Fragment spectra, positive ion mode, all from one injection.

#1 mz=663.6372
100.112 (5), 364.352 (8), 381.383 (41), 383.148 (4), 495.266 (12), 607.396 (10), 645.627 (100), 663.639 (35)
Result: Likely formula C42H82N2O3 ([M+H]+, ion C42H83N2O3+). Class: Fatty Acyls. (p = 0.75). tR 831 s.
Fragment ions: 663.639: C42H83N2O3+ precursor; 645.627: C42H81N2O2+ (loss of H2O); 381.383: C24H49N2O+; 100.112: C6H14N+
Candidates, with the chance of each: CCCCCCC(O)CCCCCCCCCCC(=O)NCCCCCCNC(=O)CCCCCCCCCCC(O)CCCCCC as [M+H-H2O]+ (0.06); CCCCCCCCC=CCCCCCCCC(=O)NCCCCCCNC(=O)CCCCCCCCCCC(O)CCCCCC as [M+H]+ (in silico) (0.06); none of these (0.88)

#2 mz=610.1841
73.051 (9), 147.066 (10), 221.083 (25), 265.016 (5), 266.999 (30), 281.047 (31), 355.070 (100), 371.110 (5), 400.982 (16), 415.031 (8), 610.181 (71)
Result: Reads as siloxane background ion. (p = 0.95). tR 806 s.

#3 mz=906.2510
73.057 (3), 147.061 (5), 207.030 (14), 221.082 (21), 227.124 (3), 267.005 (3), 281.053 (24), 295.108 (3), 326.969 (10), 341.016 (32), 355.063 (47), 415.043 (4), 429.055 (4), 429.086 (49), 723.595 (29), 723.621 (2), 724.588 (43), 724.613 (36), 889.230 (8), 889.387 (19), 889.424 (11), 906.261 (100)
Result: Reads as siloxane background ion. A better scan would help confirm this. (p = 0.91). tR 823 s.

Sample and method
Acquired on: TripleTOF 5600
Method: positive mode, TripleTOF 5600
Run type: pooled QC
Title: Nitrogen deposition soil samples
